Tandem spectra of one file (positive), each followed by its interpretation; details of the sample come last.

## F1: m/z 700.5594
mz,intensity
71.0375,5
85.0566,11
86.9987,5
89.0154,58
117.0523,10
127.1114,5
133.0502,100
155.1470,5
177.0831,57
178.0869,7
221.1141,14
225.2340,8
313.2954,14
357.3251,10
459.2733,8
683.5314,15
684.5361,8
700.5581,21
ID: Best ion formula, uncertain: C36H78NO11+. The call may need more than this one scan. Retention 252 s.

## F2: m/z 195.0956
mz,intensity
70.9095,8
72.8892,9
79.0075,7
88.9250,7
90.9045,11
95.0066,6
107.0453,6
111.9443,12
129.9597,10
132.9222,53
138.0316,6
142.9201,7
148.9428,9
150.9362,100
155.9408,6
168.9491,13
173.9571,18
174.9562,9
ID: Reads as inorganic or metal-containing ion. Estimated probability 0.80. Retention 599 s.

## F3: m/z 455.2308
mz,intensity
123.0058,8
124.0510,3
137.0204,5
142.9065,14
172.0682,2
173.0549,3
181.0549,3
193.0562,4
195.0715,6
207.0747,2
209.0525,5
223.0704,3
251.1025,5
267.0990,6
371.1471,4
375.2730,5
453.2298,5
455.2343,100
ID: Neutral losses: SO3 to 375.2730. Small ions: 124.0510 C5H6N3O+. Retention 374 s.

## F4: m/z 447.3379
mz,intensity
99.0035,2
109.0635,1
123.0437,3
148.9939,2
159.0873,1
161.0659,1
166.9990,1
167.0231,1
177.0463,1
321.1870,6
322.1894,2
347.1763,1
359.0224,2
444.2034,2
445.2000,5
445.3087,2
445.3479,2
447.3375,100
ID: Unassigned. Retention 302 s.

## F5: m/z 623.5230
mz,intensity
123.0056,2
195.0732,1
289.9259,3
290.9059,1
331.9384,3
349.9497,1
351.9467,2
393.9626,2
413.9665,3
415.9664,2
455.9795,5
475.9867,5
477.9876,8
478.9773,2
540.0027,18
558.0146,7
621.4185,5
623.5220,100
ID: Unknown. Retention 441 s.

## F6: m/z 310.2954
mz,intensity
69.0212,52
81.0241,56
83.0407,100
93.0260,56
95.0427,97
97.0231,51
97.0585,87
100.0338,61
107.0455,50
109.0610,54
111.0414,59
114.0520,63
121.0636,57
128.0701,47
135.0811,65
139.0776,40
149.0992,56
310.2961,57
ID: No annotation. Retention 247 s.

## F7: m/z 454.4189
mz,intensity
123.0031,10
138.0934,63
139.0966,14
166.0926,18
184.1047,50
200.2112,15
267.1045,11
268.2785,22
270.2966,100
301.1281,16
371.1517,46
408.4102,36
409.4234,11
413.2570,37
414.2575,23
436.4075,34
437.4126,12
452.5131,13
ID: Neutral losses: H2O to 436.4075. Retention 264 s.

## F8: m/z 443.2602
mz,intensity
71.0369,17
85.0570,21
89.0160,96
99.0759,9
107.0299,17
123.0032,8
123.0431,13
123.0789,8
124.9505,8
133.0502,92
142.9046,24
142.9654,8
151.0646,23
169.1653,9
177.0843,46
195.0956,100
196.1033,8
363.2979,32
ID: No confident match or formula. Retention 312 s.

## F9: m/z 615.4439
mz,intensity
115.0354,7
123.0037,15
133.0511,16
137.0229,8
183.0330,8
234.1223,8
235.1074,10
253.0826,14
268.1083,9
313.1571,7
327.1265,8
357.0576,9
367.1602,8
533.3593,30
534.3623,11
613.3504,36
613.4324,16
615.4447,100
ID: Small ions: 137.0229 C7H5O3+, 133.0511 C6H5N4+. Retention 260 s.

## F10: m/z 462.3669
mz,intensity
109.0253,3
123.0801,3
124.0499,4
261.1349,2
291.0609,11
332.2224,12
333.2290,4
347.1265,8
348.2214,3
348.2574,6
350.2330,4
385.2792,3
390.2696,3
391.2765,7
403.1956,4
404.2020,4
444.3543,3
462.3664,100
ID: Neutral losses: H2O to 444.3543. Small ions: 123.0801 C8H11O+. Retention 287 s.

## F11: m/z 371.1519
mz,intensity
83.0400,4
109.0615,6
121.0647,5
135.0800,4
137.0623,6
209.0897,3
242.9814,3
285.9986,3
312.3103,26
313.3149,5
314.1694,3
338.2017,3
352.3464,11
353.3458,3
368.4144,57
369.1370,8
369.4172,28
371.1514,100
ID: Small ions: 135.0800 C9H11O+, 121.0647 C8H9O+. Retention 269 s.

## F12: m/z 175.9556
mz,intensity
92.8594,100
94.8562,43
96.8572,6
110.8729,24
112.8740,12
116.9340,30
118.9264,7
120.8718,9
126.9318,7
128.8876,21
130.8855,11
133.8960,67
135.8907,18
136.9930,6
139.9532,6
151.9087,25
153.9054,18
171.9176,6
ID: Reads as inorganic or metal-containing ion. Estimated probability 0.80. Retention 544 s.

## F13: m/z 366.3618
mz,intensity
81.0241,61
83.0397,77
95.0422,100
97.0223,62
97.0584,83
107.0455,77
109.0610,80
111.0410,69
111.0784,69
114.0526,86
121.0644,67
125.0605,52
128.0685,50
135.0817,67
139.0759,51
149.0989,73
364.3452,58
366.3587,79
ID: Small ions: 121.0644 C8H9O+. Retention 289 s.

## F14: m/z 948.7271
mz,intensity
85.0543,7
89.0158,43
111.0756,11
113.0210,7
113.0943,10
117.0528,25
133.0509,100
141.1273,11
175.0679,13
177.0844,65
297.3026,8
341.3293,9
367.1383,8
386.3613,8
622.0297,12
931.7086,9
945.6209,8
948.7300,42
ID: Small ions: 141.1273 C9H17O+, 133.0509 C6H5N4+. Retention 269 s.

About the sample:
Instrument: impact HD
Study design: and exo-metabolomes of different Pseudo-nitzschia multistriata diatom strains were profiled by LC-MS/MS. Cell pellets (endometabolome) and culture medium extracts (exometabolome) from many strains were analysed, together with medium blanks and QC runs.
This injection: material: culture supernatant (exometabolome); run type: medium control; extract: methanol; C18 solid phase extraction
Project: Pseudo-nitzschia multistriata
